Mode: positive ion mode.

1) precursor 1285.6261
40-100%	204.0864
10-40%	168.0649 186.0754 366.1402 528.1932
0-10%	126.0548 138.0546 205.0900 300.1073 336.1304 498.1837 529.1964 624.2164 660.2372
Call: Tentatively Sarasinoside M, CC(=O)NC1C(OC2COC(OC3CCC4(C)C5=CCC6(C)C(=C(CCC4C3(C)C)O5)CCC6C(C)CC(=O)C=C(C)C)C(OC3OC(COC4OC(CO)C(O)C(O)C4OC4OC(CO)C(O)C(O)C4O)C(O)C(O)C3NC(C)=O)C2O)OC(CO)C(O)C1O or a related isomer (C62H98N2O27, [M+H-H2O]+). tR 408 s.
Assigned peaks: m/z 366.1402 C14H24NO10+ | m/z 204.0864 C8H14NO5+ | m/z 186.0754 C8H12NO4+ | m/z 168.0649 C8H10NO3+ | m/z 138.0546 C7H8NO2+ | m/z 126.0548 C6H8NO2+

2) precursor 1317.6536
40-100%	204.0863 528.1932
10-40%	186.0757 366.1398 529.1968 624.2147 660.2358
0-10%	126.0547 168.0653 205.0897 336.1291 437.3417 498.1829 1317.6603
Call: [M+H-H2O]+ of C63H102N2O28; probably Sarasinoside H2/I2, COC1CC(C(C)CC(=O)C=C(C)C)C2(C)CCC3(O)C(=C12)CCC1C(C)(C)C(OC2OCC(OC4OC(CO)C(O)C(O)C4NC(C)=O)C(O)C2OC2OC(COC4OC(CO)C(O)C(O)C4OC4OC(CO)C(O)C(O)C4O)C(O)C(O)C2NC(C)=O)CCC13C or a near isomer. tR 408 s.
Chance of each structure for C63H102N2O28 [M+H-H2O]+: Sarasinoside H2/I2, COC1CC(C(C)CC(=O)C=C(C)C)C2(C)CCC3(O)C(=C12)CCC1C(C)(C)C(OC2OCC(OC4OC(CO)C(O)C(O)C4NC(C)=O)C(O)C2OC2OC(COC4OC(CO)C(O)C(O)C4OC4OC(CO)C(O)C(O)C4O)C(O)C(O)C2NC(C)=O)CCC13C (0.11) | none of these (0.89)
Assigned peaks: m/z 1317.6603 C63H101N2O27+ precursor | m/z 437.3417 C30H45O2+ | m/z 366.1398 C14H24NO10+ | m/z 336.1291 C13H22NO9+ | m/z 204.0863 C8H14NO5+ | m/z 186.0757 C8H12NO4+ | m/z 168.0653 C8H10NO3+ | m/z 126.0547 C6H8NO2+

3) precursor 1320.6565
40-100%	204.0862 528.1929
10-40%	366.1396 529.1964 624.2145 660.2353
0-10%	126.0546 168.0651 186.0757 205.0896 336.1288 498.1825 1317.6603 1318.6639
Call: Tentative composition C63H102NO28+. tR 409 s.
Assigned peaks: m/z 366.1396 C14H24NO10+ | m/z 336.1288 C13H22NO9+ | m/z 204.0862 C8H14NO5+ | m/z 186.0757 C8H12NO4+ | m/z 168.0651 C8H10NO3+ | m/z 126.0546 C6H8NO2+

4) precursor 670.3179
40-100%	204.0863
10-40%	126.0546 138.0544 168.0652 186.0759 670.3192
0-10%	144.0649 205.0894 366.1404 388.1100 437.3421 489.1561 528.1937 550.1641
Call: Formula candidates: C34H49NNaO11+ 0.10. Fragments with one fitting formula: 144.0649 C6H10NO3+. tR 409 s.

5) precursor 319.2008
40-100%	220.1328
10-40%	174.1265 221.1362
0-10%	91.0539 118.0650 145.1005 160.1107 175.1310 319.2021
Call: Tentative composition C18H27N2O3+. tR 411 s.
Assigned peaks: m/z 319.2021 C18H27N2O3+ precursor | m/z 220.1328 C13H18NO2+ | m/z 174.1265 C12H16N+ | m/z 145.1005 C11H13+ | m/z 118.0650 C8H8N+ | m/z 91.0539 C7H7+

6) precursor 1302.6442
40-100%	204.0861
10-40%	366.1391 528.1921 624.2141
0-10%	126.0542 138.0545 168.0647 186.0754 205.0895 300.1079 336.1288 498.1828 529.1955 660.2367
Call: Tentative composition C62H100N3O26+. Another ion of the same compound would help confirm this. tR 411 s.
Assigned peaks: m/z 366.1391 C14H24NO10+ | m/z 336.1288 C13H22NO9+ | m/z 204.0861 C8H14NO5+ | m/z 186.0754 C8H12NO4+ | m/z 168.0647 C8H10NO3+ | m/z 138.0545 C7H8NO2+ | m/z 126.0542 C6H8NO2+

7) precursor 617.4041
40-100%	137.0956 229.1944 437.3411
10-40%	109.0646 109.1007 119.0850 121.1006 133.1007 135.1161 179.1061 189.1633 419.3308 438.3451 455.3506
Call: Tentative composition C36H57O8+. tR 414 s.
Assigned peaks: m/z 455.3506 C30H47O3+ | m/z 437.3411 C30H45O2+ | m/z 419.3308 C30H43O+ | m/z 229.1944 C17H25+ | m/z 189.1633 C14H21+ | m/z 179.1061 C11H15O2+ | m/z 137.0956 C9H13O+ | m/z 135.1161 C10H15+ | m/z 133.1007 C10H13+ | m/z 121.1006 C9H13+ | m/z 119.0850 C9H11+ | m/z 109.1007 C8H13+ | m/z 109.0646 C7H9O+

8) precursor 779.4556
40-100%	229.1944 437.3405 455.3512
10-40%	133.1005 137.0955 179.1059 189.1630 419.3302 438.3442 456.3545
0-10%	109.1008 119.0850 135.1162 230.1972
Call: Tentative composition C42H67O13+. tR 415 s.
Assigned peaks: m/z 455.3512 C30H47O3+ | m/z 437.3405 C30H45O2+ | m/z 419.3302 C30H43O+ | m/z 229.1944 C17H25+ | m/z 189.1630 C14H21+ | m/z 179.1059 C11H15O2+ | m/z 137.0955 C9H13O+ | m/z 135.1162 C10H15+ | m/z 133.1005 C10H13+ | m/z 119.0850 C9H11+ | m/z 109.1008 C8H13+

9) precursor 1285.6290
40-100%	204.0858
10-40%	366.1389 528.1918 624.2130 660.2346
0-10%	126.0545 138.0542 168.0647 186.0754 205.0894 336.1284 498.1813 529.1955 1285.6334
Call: Tentatively Sarasinoside M, CC(=O)NC1C(OC2COC(OC3CCC4(C)C5=CCC6(C)C(=C(CCC4C3(C)C)O5)CCC6C(C)CC(=O)C=C(C)C)C(OC3OC(COC4OC(CO)C(O)C(O)C4OC4OC(CO)C(O)C(O)C4O)C(O)C(O)C3NC(C)=O)C2O)OC(CO)C(O)C1O or a related isomer (C62H98N2O27, [M+H-H2O]+). tR 417 s.
Assigned peaks: m/z 1285.6334 C62H97N2O26+ precursor | m/z 366.1389 C14H24NO10+ | m/z 336.1284 C13H22NO9+ | m/z 204.0858 C8H14NO5+ | m/z 186.0754 C8H12NO4+ | m/z 168.0647 C8H10NO3+ | m/z 138.0542 C7H8NO2+ | m/z 126.0545 C6H8NO2+

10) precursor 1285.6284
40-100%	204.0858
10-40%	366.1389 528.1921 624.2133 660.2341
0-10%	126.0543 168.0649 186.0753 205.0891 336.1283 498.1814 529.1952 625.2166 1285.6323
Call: Tentatively Sarasinoside M, CC(=O)NC1C(OC2COC(OC3CCC4(C)C5=CCC6(C)C(=C(CCC4C3(C)C)O5)CCC6C(C)CC(=O)C=C(C)C)C(OC3OC(COC4OC(CO)C(O)C(O)C4OC4OC(CO)C(O)C(O)C4O)C(O)C(O)C3NC(C)=O)C2O)OC(CO)C(O)C1O or a related isomer (C62H98N2O27, [M+H-H2O]+). tR 419 s.
Assigned peaks: m/z 1285.6323 C62H97N2O26+ precursor | m/z 366.1389 C14H24NO10+ | m/z 336.1283 C13H22NO9+ | m/z 204.0858 C8H14NO5+ | m/z 186.0753 C8H12NO4+ | m/z 168.0649 C8H10NO3+ | m/z 126.0543 C6H8NO2+

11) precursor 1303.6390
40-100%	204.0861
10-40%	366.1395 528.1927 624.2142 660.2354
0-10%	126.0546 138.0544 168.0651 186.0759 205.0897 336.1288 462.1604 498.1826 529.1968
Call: Tentatively Sarasinoside M, CC(=O)NC1C(OC2COC(OC3CCC4(C)C5=CCC6(C)C(=C(CCC4C3(C)C)O5)CCC6C(C)CC(=O)C=C(C)C)C(OC3OC(COC4OC(CO)C(O)C(O)C4OC4OC(CO)C(O)C(O)C4O)C(O)C(O)C3NC(C)=O)C2O)OC(CO)C(O)C1O or a related isomer (C62H98N2O27, [M+H]+). tR 426 s.
Chance of each structure: Sarasinoside M, CC(=O)NC1C(OC2COC(OC3CCC4(C)C5=CCC6(C)C(=C(CCC4C3(C)C)O5)CCC6C(C)CC(=O)C=C(C)C)C(OC3OC(COC4OC(CO)C(O)C(O)C4OC4OC(CO)C(O)C(O)C4O)C(O)C(O)C3NC(C)=O)C2O)OC(CO)C(O)C1O as [M+H]+ (0.07) | Sarasinoside H1/I1/O/P/Q/R, CC(=O)NC1C(OC2COC(OC3CCC4(C)C(CCC5=C6C(O)CC(C(C)CC(=O)C=C(C)C)C6(C)CCC54O)C3(C)C)C(OC3OC(COC4OC(CO)C(O)C(O)C4OC4OC(CO)C(O)C(O)C4O)C(O)C(O)C3NC(C)=O)C2O)OC(CO)C(O)C1O as [M+H-H2O]+ (0.05) | none of these (0.88)
Assigned peaks: m/z 366.1395 C14H24NO10+ | m/z 336.1288 C13H22NO9+ | m/z 204.0861 C8H14NO5+ | m/z 186.0759 C8H12NO4+ | m/z 168.0651 C8H10NO3+ | m/z 138.0544 C7H8NO2+ | m/z 126.0546 C6H8NO2+

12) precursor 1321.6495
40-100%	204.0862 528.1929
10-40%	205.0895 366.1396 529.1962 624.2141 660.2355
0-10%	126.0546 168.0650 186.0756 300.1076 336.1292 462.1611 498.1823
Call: Ion formula C62H99N2O28+; adduct and structure open. Likely class: Steroids and steroid derivatives. The selected precursor is its M+2 isotope peak. tR 427 s.

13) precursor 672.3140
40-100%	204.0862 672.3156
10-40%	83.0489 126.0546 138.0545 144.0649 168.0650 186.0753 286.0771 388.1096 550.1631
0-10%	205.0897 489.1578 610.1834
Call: Fragments with one fitting formula: 144.0649 C6H10NO3+. tR 427 s.

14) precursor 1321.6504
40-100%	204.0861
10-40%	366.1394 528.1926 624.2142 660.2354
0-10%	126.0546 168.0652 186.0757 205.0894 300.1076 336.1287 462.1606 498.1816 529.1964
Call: Ion formula C62H99N2O28+; adduct and structure open. The selected precursor is its M+2 isotope peak. tR 429 s.

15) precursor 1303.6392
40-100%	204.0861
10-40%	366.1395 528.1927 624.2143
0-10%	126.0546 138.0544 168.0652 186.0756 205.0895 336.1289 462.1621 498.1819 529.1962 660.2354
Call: Tentatively Sarasinoside M, CC(=O)NC1C(OC2COC(OC3CCC4(C)C5=CCC6(C)C(=C(CCC4C3(C)C)O5)CCC6C(C)CC(=O)C=C(C)C)C(OC3OC(COC4OC(CO)C(O)C(O)C4OC4OC(CO)C(O)C(O)C4O)C(O)C(O)C3NC(C)=O)C2O)OC(CO)C(O)C1O or a related isomer (C62H98N2O27, [M+H]+). tR 430 s.
Chance of each structure: Sarasinoside M, CC(=O)NC1C(OC2COC(OC3CCC4(C)C5=CCC6(C)C(=C(CCC4C3(C)C)O5)CCC6C(C)CC(=O)C=C(C)C)C(OC3OC(COC4OC(CO)C(O)C(O)C4OC4OC(CO)C(O)C(O)C4O)C(O)C(O)C3NC(C)=O)C2O)OC(CO)C(O)C1O as [M+H]+ (0.07) | Sarasinoside H1/I1/O/P/Q/R, CC(=O)NC1C(OC2COC(OC3CCC4(C)C(CCC5=C6C(O)CC(C(C)CC(=O)C=C(C)C)C6(C)CCC54O)C3(C)C)C(OC3OC(COC4OC(CO)C(O)C(O)C4OC4OC(CO)C(O)C(O)C4O)C(O)C(O)C3NC(C)=O)C2O)OC(CO)C(O)C1O as [M+H-H2O]+ (0.05) | none of these (0.88)
Assigned peaks: m/z 366.1395 C14H24NO10+ | m/z 336.1289 C13H22NO9+ | m/z 204.0861 C8H14NO5+ | m/z 186.0756 C8H12NO4+ | m/z 168.0652 C8H10NO3+ | m/z 126.0546 C6H8NO2+

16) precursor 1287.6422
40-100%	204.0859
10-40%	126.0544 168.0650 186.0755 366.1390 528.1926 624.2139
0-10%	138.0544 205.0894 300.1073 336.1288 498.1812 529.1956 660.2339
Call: Tentatively Sarasinoside M, CC(=O)NC1C(OC2COC(OC3CCC4(C)C5=CCC6(C)C(=C(CCC4C3(C)C)O5)CCC6C(C)CC(=O)C=C(C)C)C(OC3OC(COC4OC(CO)C(O)C(O)C4OC4OC(CO)C(O)C(O)C4O)C(O)C(O)C3NC(C)=O)C2O)OC(CO)C(O)C1O or a related isomer (C62H98N2O27, [M+H-H2O]+). The selected precursor is its M+2 isotope peak. tR 431 s.

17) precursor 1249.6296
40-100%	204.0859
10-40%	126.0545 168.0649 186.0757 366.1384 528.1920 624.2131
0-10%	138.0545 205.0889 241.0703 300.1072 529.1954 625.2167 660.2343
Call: Tentatively CC(=O)CC(C)C1CCC2C3=C(CCC21C)C1(C)CCC(OC2OCC(OC4OC(CO)C(O)C(O)C4NC(C)=O)C(O)C2OC2OC(COC4OC(CO)C(O)C(O)C4OC4OC(CO)C(O)C(O)C4O)C(O)C(O)C2NC(C)=O)C(C)(C)C1CC3 or a related isomer (C59H96N2O26, [M+H]+). tR 433 s.
Chance of each structure for C59H96N2O26 [M+H]+: CC(=O)CC(C)C1CCC2C3=C(CCC21C)C1(C)CCC(OC2OCC(OC4OC(CO)C(O)C(O)C4NC(C)=O)C(O)C2OC2OC(COC4OC(CO)C(O)C(O)C4OC4OC(CO)C(O)C(O)C4O)C(O)C(O)C2NC(C)=O)C(C)(C)C1CC3 (0.29) | none of these (0.71)
Assigned peaks: m/z 366.1384 C14H24NO10+ | m/z 204.0859 C8H14NO5+ | m/z 186.0757 C8H12NO4+ | m/z 168.0649 C8H10NO3+ | m/z 138.0545 C7H8NO2+ | m/z 126.0545 C6H8NO2+

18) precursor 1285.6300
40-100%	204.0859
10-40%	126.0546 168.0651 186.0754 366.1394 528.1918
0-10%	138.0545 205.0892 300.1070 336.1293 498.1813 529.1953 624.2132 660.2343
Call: Tentatively Sarasinoside M, CC(=O)NC1C(OC2COC(OC3CCC4(C)C5=CCC6(C)C(=C(CCC4C3(C)C)O5)CCC6C(C)CC(=O)C=C(C)C)C(OC3OC(COC4OC(CO)C(O)C(O)C4OC4OC(CO)C(O)C(O)C4O)C(O)C(O)C3NC(C)=O)C2O)OC(CO)C(O)C1O or a related isomer (C62H98N2O27, [M+H-H2O]+). tR 433 s.
Assigned peaks: m/z 366.1394 C14H24NO10+ | m/z 204.0859 C8H14NO5+ | m/z 186.0754 C8H12NO4+ | m/z 168.0651 C8H10NO3+ | m/z 138.0545 C7H8NO2+ | m/z 126.0546 C6H8NO2+

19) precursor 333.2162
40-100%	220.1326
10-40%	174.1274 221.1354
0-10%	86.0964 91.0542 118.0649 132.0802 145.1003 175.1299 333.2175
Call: Formula candidates: C19H29N2O3+ 0.79. If right, neutral C19H28N2O3, [M+H]+. Under C19H29N2O3+: main product ions: 220.1326 C13H18NO2+, 174.1274 C12H16N+, 145.1003 C11H13+, 118.0649 C8H8N+, 91.0542 C7H7+. tR 436 s.

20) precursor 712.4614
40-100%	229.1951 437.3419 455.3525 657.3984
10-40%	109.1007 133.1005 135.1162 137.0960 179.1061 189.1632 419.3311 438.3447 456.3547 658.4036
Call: C38H66NO11+; most likely C38H62O11 as [M+NH4]+. No structure assigned. tR 436 s.
Chance of each structure for C38H62O11 [M+NH4]+: Pouoside F, CC(=O)OC1(C)CCC(OC2OC(CO)C(O)C(O)C2O)C(C)(C)C1CCC(C)=CCC(O)C=C(C)C(O)CC1C(C)=CCC(=O)C1(C)C (0.10) | none of these (0.90)
Assigned peaks: m/z 455.3525 C30H47O3+ | m/z 229.1951 C17H25+ | m/z 189.1632 C14H21+ | m/z 179.1061 C11H15O2+ | m/z 137.0960 C9H13O+ | m/z 135.1162 C10H15+ | m/z 133.1005 C10H13+ | m/z 109.1007 C8H13+

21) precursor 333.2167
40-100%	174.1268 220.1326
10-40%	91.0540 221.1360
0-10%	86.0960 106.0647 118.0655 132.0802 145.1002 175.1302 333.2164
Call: Formula candidates: C19H29N2O3+ 0.79. If right, neutral C19H28N2O3, [M+H]+. Under C19H29N2O3+: main product ions: 220.1326 C13H18NO2+, 174.1268 C12H16N+, 145.1002 C11H13+, 118.0655 C8H8N+, 91.0540 C7H7+, 86.0960 C5H12N+. tR 437 s.

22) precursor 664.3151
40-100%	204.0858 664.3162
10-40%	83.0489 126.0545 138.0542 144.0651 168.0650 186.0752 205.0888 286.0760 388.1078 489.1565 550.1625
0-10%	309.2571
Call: Tentative composition C30H50NO15+. tR 441 s.
Assigned peaks: m/z 664.3162 C30H50NO15+ precursor | m/z 489.1565 C21H29O13+ | m/z 388.1078 C12H22NO13+ | m/z 309.2571 C23H33+ | m/z 286.0760 C8H16NO10+ | m/z 204.0858 C8H14NO5+ | m/z 186.0752 C8H12NO4+ | m/z 168.0650 C8H10NO3+ | m/z 144.0651 C6H10NO3+ | m/z 138.0542 C7H8NO2+ | m/z 126.0545 C6H8NO2+ | m/z 83.0489 C5H7O+

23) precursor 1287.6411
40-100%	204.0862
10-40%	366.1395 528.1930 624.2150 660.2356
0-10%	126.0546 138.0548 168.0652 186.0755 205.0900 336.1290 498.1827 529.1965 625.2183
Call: Tentatively Sarasinoside M, CC(=O)NC1C(OC2COC(OC3CCC4(C)C5=CCC6(C)C(=C(CCC4C3(C)C)O5)CCC6C(C)CC(=O)C=C(C)C)C(OC3OC(COC4OC(CO)C(O)C(O)C4OC4OC(CO)C(O)C(O)C4O)C(O)C(O)C3NC(C)=O)C2O)OC(CO)C(O)C1O or a related isomer (C62H98N2O27, [M+H-H2O]+). The selected precursor is its M+2 isotope peak. tR 443 s.

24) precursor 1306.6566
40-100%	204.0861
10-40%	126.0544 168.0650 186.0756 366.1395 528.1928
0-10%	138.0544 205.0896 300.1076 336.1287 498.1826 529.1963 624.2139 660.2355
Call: Ion formula C62H101N2O27+; adduct and structure open. The selected precursor is its M+1 isotope peak. tR 443 s.

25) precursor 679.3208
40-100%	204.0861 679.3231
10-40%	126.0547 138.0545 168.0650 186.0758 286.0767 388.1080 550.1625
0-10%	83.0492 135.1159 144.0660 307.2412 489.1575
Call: Fragments with one fitting formula: 135.1159 C10H15+. tR 444 s.

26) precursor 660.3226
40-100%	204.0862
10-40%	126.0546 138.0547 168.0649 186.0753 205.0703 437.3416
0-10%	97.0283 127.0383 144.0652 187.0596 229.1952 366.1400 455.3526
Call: Formula candidates: C31H50NO14+ 0.24. Fragments with one fitting formula: 144.0652 C6H10NO3+. tR 445 s.

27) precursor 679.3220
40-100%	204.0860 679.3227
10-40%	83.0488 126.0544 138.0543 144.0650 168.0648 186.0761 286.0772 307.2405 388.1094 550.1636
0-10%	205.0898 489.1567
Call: Fragments with one fitting formula: 144.0650 C6H10NO3+. tR 448 s.

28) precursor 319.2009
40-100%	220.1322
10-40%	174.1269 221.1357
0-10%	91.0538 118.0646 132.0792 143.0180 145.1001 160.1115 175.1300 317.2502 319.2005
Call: Tentative composition C18H27N2O3+. tR 449 s.
Assigned peaks: m/z 319.2005 C18H27N2O3+ precursor | m/z 220.1322 C13H18NO2+ | m/z 174.1269 C12H16N+ | m/z 145.1001 C11H13+ | m/z 118.0646 C8H8N+ | m/z 91.0538 C7H7+

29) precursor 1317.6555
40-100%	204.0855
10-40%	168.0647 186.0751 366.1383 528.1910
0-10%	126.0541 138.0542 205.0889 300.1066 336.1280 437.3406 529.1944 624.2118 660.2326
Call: [M+H-H2O]+ of C63H102N2O28; probably Sarasinoside H2/I2, COC1CC(C(C)CC(=O)C=C(C)C)C2(C)CCC3(O)C(=C12)CCC1C(C)(C)C(OC2OCC(OC4OC(CO)C(O)C(O)C4NC(C)=O)C(O)C2OC2OC(COC4OC(CO)C(O)C(O)C4OC4OC(CO)C(O)C(O)C4O)C(O)C(O)C2NC(C)=O)CCC13C or a near isomer. Likely class: Steroids and steroid derivatives. tR 450 s.
Chance of each structure for C63H102N2O28 [M+H-H2O]+: Sarasinoside H2/I2, COC1CC(C(C)CC(=O)C=C(C)C)C2(C)CCC3(O)C(=C12)CCC1C(C)(C)C(OC2OCC(OC4OC(CO)C(O)C(O)C4NC(C)=O)C(O)C2OC2OC(COC4OC(CO)C(O)C(O)C4OC4OC(CO)C(O)C(O)C4O)C(O)C(O)C2NC(C)=O)CCC13C (0.11) | none of these (0.89)
Assigned peaks: m/z 366.1383 C14H24NO10+ | m/z 300.1066 C13H18NO7+ | m/z 204.0855 C8H14NO5+ | m/z 186.0751 C8H12NO4+ | m/z 168.0647 C8H10NO3+ | m/z 138.0542 C7H8NO2+ | m/z 126.0541 C6H8NO2+

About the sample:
Source: Melophlus (sponge)
Preparation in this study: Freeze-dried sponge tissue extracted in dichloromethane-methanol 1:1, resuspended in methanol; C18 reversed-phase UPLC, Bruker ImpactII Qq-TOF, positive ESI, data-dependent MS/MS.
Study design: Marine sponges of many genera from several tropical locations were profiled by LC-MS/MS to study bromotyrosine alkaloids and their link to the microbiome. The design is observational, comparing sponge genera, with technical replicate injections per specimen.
This injection: material: frozen sponge tissue; method: C18 reversed phase, positive ESI, Bruker ImpactII Qq-TOF; setting: Guam; extract: dichloromethane-methanol (1:1)
Data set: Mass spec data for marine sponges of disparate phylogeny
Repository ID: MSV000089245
